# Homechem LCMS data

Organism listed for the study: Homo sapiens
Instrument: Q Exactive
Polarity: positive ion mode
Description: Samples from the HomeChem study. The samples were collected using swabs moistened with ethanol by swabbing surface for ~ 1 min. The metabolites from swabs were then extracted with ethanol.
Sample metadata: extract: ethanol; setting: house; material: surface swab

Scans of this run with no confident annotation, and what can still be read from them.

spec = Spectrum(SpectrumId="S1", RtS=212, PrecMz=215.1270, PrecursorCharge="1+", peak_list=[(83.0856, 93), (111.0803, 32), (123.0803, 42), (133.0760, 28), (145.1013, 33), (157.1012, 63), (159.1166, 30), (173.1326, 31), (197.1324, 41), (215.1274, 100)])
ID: C11H19O4+; most likely C11H18O4 as [M+H]+. No structure assigned. A better scan would help confirm this.
Fragment ions: 215.1274 precursor | 123.0803 C8H11O+ (C3H8O3 lost) | 111.0803 C7H11O+ | 83.0856 C6H11+

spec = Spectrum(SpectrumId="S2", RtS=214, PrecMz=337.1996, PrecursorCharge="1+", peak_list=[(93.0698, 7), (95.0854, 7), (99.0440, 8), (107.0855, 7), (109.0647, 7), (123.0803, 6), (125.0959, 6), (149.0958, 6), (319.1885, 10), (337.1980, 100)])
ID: Precursor loses H2O to 319.1885. Low-mass fragments fit 149.0958 C10H13O+, 125.0959 C8H13O+, 123.0803 C8H11O+, 109.0647 C7H9O+, 107.0855 C8H11+, 99.0440 C5H7O2+, 95.0854 C7H11+, 93.0698 C7H9+. Formula: undetermined. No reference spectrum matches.

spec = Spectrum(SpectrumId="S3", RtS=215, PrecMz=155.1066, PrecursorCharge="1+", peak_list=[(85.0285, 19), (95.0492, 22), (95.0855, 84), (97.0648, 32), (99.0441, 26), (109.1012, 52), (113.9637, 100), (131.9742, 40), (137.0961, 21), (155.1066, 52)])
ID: C9H15O2+; most likely C9H14O2 as [M+H]+. No structure assigned.
Possible structures for C9H14O2 [M+H]+ (probability): 4-Oxo-2-nonenal, CCCCCC(=O)C=CC=O 0.08 | 5-pentyl-3H-furan-2-one, CCCCCC1=CCC(=O)O1 0.08 | 2-propan-2-ylcyclohexane-1,4-dione, CC(C)C1CC(=O)CCC1=O 0.03 | other 0.81
Fragment ions: 155.1066 precursor | 137.0961 C9H13O+ (H2O lost) | 109.1012 C8H13+ (CH2O2 lost) | 99.0441 C5H7O2+ (C4H8 lost) | 97.0648 C6H9O+ (C3H6O lost) | 95.0855 C7H11+ (C2H4O2 lost) | 95.0492 C6H7O+ (C3H8O lost) | 85.0285 C4H5O2+ (C5H10 lost)

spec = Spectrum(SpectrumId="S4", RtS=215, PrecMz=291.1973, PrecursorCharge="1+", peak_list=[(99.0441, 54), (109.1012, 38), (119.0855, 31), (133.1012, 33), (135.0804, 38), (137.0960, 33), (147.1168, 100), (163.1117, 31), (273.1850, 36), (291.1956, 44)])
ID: Low-mass fragments fit 163.1117 C11H15O+, 147.1168 C11H15+, 137.0960 C9H13O+, 135.0804 C9H11O+, 133.1012 C10H13+, 119.0855 C9H11+, 109.1012 C8H13+, 99.0441 C5H7O2+. Formula: undetermined. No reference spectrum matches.

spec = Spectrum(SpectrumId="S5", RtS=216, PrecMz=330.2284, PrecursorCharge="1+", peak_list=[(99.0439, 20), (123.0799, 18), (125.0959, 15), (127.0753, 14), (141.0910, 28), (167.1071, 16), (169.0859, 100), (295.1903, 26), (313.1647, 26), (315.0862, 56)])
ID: C17H32NO5+; most likely C17H28O5 as [M+NH4]+. No structure assigned.
Fragment ions: 295.1903 C17H27O4+ (H2O + NH3 lost) | 169.0859 C9H13O3+ | 167.1071 C10H15O2+ | 141.0910 C8H13O2+ | 127.0753 C7H11O2+ | 125.0959 C8H13O+ | 123.0799 C8H11O+ | 99.0439 C5H7O2+

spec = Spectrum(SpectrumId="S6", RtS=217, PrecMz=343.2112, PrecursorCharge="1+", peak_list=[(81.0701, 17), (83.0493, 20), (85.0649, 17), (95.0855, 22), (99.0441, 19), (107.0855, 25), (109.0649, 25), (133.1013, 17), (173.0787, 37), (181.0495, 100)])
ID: Ion formula probably C18H31O6+.
Fragment ions: 181.0495 C9H9O4+ | 133.1013 C10H13+ | 109.0649 C7H9O+ | 107.0855 C8H11+ | 99.0441 C5H7O2+ | 95.0855 C7H11+ | 85.0649 C5H9O+ | 83.0493 C5H7O+ | 81.0701 C6H9+

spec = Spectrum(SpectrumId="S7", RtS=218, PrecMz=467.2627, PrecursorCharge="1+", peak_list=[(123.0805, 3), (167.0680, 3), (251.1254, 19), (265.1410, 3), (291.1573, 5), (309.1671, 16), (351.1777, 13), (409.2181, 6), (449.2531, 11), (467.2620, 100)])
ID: C23H40NaO8+; most likely C23H40O8 as [M+Na]+. No structure assigned. A better scan would help confirm this.
Fragment ions: 467.2620 precursor | 409.2181 C20H34NaO7+ (C3H6O lost) | 351.1777 C17H28NaO6+ | 309.1671 C15H26NaO5+ | 291.1573 C15H24NaO4+ | 265.1410 C13H22NaO4+ | 251.1254 C12H20NaO4+ | 167.0680 C7H12NaO3+ | 123.0805 C8H11O+

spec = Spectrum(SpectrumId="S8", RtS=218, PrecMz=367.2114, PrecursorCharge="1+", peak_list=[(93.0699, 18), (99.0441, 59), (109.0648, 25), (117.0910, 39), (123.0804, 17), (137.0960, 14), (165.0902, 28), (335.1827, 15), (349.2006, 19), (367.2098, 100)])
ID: Composition C20H31O6+; not identified further. A better scan would help confirm this.
Fragment ions: 367.2098 precursor | 349.2006 C20H29O5+ (H2O lost) | 165.0902 C10H13O2+ | 137.0960 C9H13O+ | 123.0804 C8H11O+ | 117.0910 C6H13O2+ | 109.0648 C7H9O+ | 99.0441 C5H7O2+ | 93.0699 C7H9+

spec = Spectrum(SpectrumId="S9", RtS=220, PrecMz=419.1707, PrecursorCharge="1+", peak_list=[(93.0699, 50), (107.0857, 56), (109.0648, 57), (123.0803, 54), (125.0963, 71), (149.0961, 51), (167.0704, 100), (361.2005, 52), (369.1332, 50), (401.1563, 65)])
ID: [M+H]+ of C22H26O8; probably syringaresinol, COc1cc(C2OCC3C(c4cc(OC)c(O)c(OC)c4)OCC23)cc(OC)c1O or a near isomer.
Possible structures for C22H26O8 [M+H]+ (probability): syringaresinol, COc1cc(C2OCC3C(c4cc(OC)c(O)c(OC)c4)OCC23)cc(OC)c1O 0.25 | other 0.75
Fragment ions: 369.1332 C21H21O6+ (CH6O2 lost) | 167.0704 C9H11O3+ | 149.0961 C10H13O+ | 125.0963 C8H13O+ | 123.0803 C8H11O+ | 109.0648 C7H9O+ | 107.0857 C8H11+ | 93.0699 C7H9+

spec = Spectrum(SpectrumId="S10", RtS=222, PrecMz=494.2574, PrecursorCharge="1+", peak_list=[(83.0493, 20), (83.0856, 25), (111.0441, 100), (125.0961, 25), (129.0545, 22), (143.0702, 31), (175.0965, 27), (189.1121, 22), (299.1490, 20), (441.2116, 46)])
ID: Ion formula probably C22H40NO11+.
Fragment ions: 441.2116 C22H33O9+ (2 H2O + NH3 lost) | 299.1490 C15H23O6+ | 189.1121 C9H17O4+ | 175.0965 C8H15O4+ | 143.0702 C7H11O3+ | 129.0545 C6H9O3+ | 125.0961 C8H13O+ | 111.0441 C6H7O2+ | 83.0856 C6H11+ | 83.0493 C5H7O+

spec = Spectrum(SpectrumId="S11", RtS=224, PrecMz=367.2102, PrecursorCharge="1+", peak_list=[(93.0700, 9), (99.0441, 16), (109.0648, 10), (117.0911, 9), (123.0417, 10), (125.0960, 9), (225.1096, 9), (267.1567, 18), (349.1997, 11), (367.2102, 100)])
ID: Ion formula probably C20H31O6+. A better scan would help confirm this.
Fragment ions: 367.2102 precursor | 349.1997 C20H29O5+ (H2O lost) | 125.0960 C8H13O+ | 117.0911 C6H13O2+ | 109.0648 C7H9O+ | 99.0441 C5H7O2+ | 93.0700 C7H9+

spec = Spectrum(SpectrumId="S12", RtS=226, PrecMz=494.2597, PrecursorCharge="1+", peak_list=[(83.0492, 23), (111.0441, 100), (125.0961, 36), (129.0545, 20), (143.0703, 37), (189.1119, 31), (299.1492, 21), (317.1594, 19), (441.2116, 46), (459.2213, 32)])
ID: Ion formula probably C22H40NO11+.
Fragment ions: 459.2213 C22H35O10+ (H2O + NH3 lost) | 441.2116 C22H33O9+ (2 H2O + NH3 lost) | 317.1594 C15H25O7+ | 299.1492 C15H23O6+ | 189.1119 C9H17O4+ | 143.0703 C7H11O3+ | 129.0545 C6H9O3+ | 125.0961 C8H13O+ | 111.0441 C6H7O2+ | 83.0492 C5H7O+

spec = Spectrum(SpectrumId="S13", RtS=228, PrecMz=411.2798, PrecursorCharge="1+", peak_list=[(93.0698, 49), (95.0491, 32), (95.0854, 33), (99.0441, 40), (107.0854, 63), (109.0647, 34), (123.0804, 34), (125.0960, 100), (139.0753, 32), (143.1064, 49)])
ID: Low-mass fragments fit 143.1064 C8H15O2+, 125.0960 C8H13O+, 123.0804 C8H11O+, 109.0647 C7H9O+, 107.0854 C8H11+, 99.0441 C5H7O2+, 95.0854 C7H11+, 95.0491 C6H7O+, 93.0698 C7H9+. Formula: undetermined. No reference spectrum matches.

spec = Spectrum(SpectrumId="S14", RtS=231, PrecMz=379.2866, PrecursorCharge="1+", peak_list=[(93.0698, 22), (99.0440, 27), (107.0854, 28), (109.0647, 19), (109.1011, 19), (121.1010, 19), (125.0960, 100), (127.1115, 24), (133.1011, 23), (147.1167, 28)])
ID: Ranked ion formulas (unconfirmed): C20H43O4S+ (100% of fragment height). Top candidate: [M+H]+ of C20H42O4S. Under C20H43O4S+: assigned ions: 147.1167 C11H15+, 133.1011 C10H13+, 127.1115 C8H15O+, 125.0960 C8H13O+, 121.1010 C9H13+, 109.1011 C8H13+, 109.0647 C7H9O+, 107.0854 C8H11+, 99.0440 C5H7O2+, 93.0698 C7H9+. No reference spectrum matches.

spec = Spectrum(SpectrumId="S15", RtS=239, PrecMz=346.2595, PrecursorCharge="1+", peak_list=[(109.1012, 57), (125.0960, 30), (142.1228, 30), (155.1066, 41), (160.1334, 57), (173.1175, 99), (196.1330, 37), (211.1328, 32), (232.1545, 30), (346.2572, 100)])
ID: C18H36NO5+; most likely C18H35NO5 as [M+H]+. No structure assigned.
Fragment ions: 346.2572 precursor | 232.1545 C11H22NO4+ | 173.1175 C9H17O3+ | 160.1334 C8H18NO2+ | 155.1066 C9H15O2+ | 142.1228 C8H16NO+ | 125.0960 C8H13O+ | 109.1012 C8H13+

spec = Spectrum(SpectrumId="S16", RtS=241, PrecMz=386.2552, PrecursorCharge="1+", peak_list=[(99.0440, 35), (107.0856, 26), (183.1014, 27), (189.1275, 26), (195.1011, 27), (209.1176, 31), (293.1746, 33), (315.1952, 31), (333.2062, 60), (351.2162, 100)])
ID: Ion formula probably C20H36NO6+.
Fragment ions: 351.2162 C20H31O5+ (H2O + NH3 lost) | 333.2062 C20H29O4+ (2 H2O + NH3 lost) | 315.1952 C20H27O3+ (H9NO3 lost) | 293.1746 C17H25O4+ (C3H11NO2 lost) | 209.1176 C12H17O3+ | 195.1011 C11H15O3+ | 189.1275 C13H17O+ | 183.1014 C10H15O3+ | 107.0856 C8H11+ | 99.0440 C5H7O2+

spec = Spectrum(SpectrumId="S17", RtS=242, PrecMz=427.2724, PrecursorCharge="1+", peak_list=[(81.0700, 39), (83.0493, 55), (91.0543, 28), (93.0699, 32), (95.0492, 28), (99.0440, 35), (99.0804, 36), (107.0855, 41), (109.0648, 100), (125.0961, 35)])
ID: Low-mass fragments fit 125.0961 C8H13O+, 109.0648 C7H9O+, 107.0855 C8H11+, 99.0804 C6H11O+, 99.0440 C5H7O2+, 95.0492 C6H7O+, 93.0699 C7H9+, 91.0543 C7H7+, 83.0493 C5H7O+, 81.0700 C6H9+. Possible markers: 91.0543 (benzyl or tropylium). Formula: undetermined. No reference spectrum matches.

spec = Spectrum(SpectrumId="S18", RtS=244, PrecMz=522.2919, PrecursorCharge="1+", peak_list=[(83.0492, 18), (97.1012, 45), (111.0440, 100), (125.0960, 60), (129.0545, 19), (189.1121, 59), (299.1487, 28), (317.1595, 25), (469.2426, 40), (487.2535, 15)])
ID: C24H44NO11+; most likely C24H40O11 as [M+NH4]+. No structure assigned.
Fragment ions: 487.2535 C24H39O10+ (H2O + NH3 lost) | 469.2426 C24H37O9+ (2 H2O + NH3 lost) | 317.1595 C15H25O7+ | 299.1487 C15H23O6+ | 189.1121 C9H17O4+ | 129.0545 C6H9O3+ | 125.0960 C8H13O+ | 111.0440 C6H7O2+ | 97.1012 C7H13+ | 83.0492 C5H7O+

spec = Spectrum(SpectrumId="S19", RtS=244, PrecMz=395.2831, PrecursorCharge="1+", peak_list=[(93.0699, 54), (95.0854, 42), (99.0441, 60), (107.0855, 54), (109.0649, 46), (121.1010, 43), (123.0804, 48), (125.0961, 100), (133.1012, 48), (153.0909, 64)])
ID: Low-mass fragments fit 133.1012 C10H13+, 125.0961 C8H13O+, 123.0804 C8H11O+, 121.1010 C9H13+, 109.0649 C7H9O+, 107.0855 C8H11+, 99.0441 C5H7O2+, 95.0854 C7H11+, 93.0699 C7H9+. Ranked ion formulas (unconfirmed): C20H43O5S+ (100% of fragment height). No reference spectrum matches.

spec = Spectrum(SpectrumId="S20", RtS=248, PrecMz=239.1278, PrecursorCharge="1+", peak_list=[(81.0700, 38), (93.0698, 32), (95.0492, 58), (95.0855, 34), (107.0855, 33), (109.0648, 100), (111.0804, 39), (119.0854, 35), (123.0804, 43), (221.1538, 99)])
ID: C13H19O4+; most likely C13H18O4 as [M+H]+. No structure assigned.
Fragment ions: 123.0804 C8H11O+ | 119.0854 C9H11+ | 111.0804 C7H11O+ | 109.0648 C7H9O+ | 107.0855 C8H11+ | 95.0855 C7H11+ | 95.0492 C6H7O+ | 93.0698 C7H9+ | 81.0700 C6H9+

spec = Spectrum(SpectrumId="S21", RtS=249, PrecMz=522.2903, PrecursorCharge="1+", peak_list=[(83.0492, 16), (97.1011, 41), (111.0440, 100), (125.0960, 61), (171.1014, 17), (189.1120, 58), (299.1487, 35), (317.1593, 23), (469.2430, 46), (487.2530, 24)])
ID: C24H44NO11+; most likely C24H40O11 as [M+NH4]+. No structure assigned.
Fragment ions: 487.2530 C24H39O10+ (H2O + NH3 lost) | 469.2430 C24H37O9+ (2 H2O + NH3 lost) | 317.1593 C15H25O7+ | 299.1487 C15H23O6+ | 189.1120 C9H17O4+ | 171.1014 C9H15O3+ | 125.0960 C8H13O+ | 111.0440 C6H7O2+ | 97.1011 C7H13+ | 83.0492 C5H7O+

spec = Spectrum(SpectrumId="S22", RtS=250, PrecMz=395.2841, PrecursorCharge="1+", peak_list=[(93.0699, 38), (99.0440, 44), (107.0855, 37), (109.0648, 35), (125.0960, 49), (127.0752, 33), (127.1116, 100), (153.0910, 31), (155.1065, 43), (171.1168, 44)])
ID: Low-mass fragments fit 171.1168 C13H15+, 155.1065 C9H15O2+, 127.1116 C8H15O+, 127.0752 C7H11O2+, 125.0960 C8H13O+, 109.0648 C7H9O+, 107.0855 C8H11+, 99.0440 C5H7O2+, 93.0699 C7H9+. Formula: undetermined. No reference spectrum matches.

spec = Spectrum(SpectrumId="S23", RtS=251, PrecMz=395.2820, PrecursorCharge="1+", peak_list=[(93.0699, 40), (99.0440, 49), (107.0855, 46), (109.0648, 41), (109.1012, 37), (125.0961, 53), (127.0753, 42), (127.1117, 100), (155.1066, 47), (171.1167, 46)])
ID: Low-mass fragments fit 171.1167 C13H15+, 155.1066 C9H15O2+, 127.1117 C8H15O+, 127.0753 C7H11O2+, 125.0961 C8H13O+, 109.1012 C8H13+, 109.0648 C7H9O+, 107.0855 C8H11+, 99.0440 C5H7O2+, 93.0699 C7H9+. Ranked ion formulas (unconfirmed): C20H43O5S+ (100% of fragment height). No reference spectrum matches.

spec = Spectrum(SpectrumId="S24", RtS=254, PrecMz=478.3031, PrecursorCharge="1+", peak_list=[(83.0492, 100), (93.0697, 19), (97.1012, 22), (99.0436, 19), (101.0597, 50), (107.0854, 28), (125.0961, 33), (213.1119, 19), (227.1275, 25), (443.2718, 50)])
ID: Ion formula probably C23H44NO9+.
Fragment ions: 227.1275 C12H19O4+ | 213.1119 C11H17O4+ | 125.0961 C8H13O+ | 107.0854 C8H11+ | 101.0597 C5H9O2+ | 99.0436 C5H7O2+ | 97.1012 C7H13+ | 93.0697 C7H9+ | 83.0492 C5H7O+

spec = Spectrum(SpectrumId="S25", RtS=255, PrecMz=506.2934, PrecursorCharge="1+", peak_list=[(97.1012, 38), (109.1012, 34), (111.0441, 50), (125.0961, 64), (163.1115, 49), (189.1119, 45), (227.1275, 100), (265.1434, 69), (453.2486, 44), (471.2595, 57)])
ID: C24H44NO10+; most likely C24H40O10 as [M+NH4]+. No structure assigned.
Fragment ions: 471.2595 C24H39O9+ (H2O + NH3 lost) | 453.2486 C24H37O8+ (2 H2O + NH3 lost) | 265.1434 C15H21O4+ | 227.1275 C12H19O4+ | 189.1119 C9H17O4+ | 163.1115 C11H15O+ | 125.0961 C8H13O+ | 111.0441 C6H7O2+ | 109.1012 C8H13+ | 97.1012 C7H13+

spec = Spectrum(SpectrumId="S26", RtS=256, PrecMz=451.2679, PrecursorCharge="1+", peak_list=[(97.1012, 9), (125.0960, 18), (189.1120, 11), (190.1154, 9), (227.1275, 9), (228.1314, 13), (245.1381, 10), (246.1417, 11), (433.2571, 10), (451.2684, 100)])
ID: Precursor loses H2O to 433.2571. Low-mass fragments fit 125.0960 C8H13O+, 97.1012 C7H13+. Ranked ion formulas (unconfirmed): C24H36N4NaO3+ (83% of fragment height). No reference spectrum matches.

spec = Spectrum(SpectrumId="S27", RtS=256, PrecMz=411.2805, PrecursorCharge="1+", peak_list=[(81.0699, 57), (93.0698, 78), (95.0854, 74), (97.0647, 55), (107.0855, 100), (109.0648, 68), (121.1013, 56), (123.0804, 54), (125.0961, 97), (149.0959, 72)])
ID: Low-mass fragments fit 149.0959 C10H13O+, 125.0961 C8H13O+, 123.0804 C8H11O+, 121.1013 C9H13+, 109.0648 C7H9O+, 107.0855 C8H11+, 97.0647 C6H9O+, 95.0854 C7H11+, 93.0698 C7H9+, 81.0699 C6H9+. Formula: undetermined. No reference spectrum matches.

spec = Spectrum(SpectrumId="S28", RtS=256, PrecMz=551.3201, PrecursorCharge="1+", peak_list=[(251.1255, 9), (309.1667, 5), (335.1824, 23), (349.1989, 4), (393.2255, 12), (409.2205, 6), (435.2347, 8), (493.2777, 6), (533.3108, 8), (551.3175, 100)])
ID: Ion formula probably C28H48NaO9+.
Fragment ions: 551.3175 precursor | 435.2347 C22H36NaO7+ | 349.1989 C18H30NaO5+ | 335.1824 C17H28NaO5+ | 309.1667 C15H26NaO5+ | 251.1255 C12H20NaO4+

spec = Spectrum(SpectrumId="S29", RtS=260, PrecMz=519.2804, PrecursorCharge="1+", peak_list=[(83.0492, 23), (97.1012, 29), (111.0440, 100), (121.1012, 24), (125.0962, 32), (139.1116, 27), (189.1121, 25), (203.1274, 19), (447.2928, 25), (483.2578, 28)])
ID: Ion formula probably C25H43O11+. This ion alone may not settle the call.
Fragment ions: 483.2578 C25H39O9+ (2 H2O lost) | 203.1274 C10H19O4+ | 189.1121 C9H17O4+ | 139.1116 C9H15O+ | 125.0962 C8H13O+ | 121.1012 C9H13+ | 111.0440 C6H7O2+ | 97.1012 C7H13+ | 83.0492 C5H7O+

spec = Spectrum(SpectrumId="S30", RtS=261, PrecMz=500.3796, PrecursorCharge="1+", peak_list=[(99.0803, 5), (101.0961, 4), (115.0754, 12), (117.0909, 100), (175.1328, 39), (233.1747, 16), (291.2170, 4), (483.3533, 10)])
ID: [M+NH4]+ of C24H50O9, probably PPG (8), CC(O)COC(C)COC(C)COC(C)COC(C)COC(C)COC(C)COC(C)CO. Likely class: Organooxygen compounds.
Possible structures for C24H50O9 [M+NH4]+ (probability): PPG (8), CC(O)COC(C)COC(C)COC(C)COC(C)COC(C)COC(C)COC(C)CO 0.77 | OCCCOCCCOCCCOCCCOCCCOCCCOCCCOCCCO 0.05 | CC(O)COC(C)COC(C)COC(C)COCC(C)OCC(C)OCC(C)OCC(C)O 0.04 | other 0.14
Fragment ions: 483.3533 C24H51O9+ (NH3 lost) | 233.1747 C12H25O4+ | 175.1328 C9H19O3+ | 117.0909 C6H13O2+ | 115.0754 C6H11O2+ | 101.0961 C6H13O+ | 99.0803 C6H11O+
